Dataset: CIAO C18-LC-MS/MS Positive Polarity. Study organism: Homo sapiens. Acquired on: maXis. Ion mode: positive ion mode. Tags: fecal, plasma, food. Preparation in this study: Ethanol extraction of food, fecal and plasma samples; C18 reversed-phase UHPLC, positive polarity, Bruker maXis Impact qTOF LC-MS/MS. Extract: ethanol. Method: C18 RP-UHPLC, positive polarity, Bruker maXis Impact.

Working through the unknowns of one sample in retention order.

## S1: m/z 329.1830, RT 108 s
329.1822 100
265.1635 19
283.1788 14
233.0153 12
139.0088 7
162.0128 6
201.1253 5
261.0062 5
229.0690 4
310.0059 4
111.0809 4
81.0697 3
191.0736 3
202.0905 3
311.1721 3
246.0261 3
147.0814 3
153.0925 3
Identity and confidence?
Mass differences fit CH2O2 to 283.1788. Low-mass fragments fit 111.0809 C7H11O+, 81.0697 C6H9+.

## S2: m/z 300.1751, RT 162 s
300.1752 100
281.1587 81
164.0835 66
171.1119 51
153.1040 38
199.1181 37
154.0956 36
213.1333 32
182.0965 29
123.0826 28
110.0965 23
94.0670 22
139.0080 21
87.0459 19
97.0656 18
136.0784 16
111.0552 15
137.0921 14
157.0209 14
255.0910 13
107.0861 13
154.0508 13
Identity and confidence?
Low-mass fragments fit 111.0552 C5H7N2O+, 110.0965 C7H12N+, 107.0861 C8H11+, 97.0656 C6H9O+.

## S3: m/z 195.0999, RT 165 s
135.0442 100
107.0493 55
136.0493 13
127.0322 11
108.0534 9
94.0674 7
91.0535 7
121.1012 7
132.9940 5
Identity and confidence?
Best ion formula, uncertain: C11H15O3+. This spectrum alone may not be enough to confirm it.
Fragment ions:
- 91.0535: C7H7+ loss of C4H8O3
- 107.0493: C7H7O+ loss of C4H8O2
- 121.1012: C9H13+ loss of C2H2O3
- 135.0442: C8H7O2+ loss of C3H8O
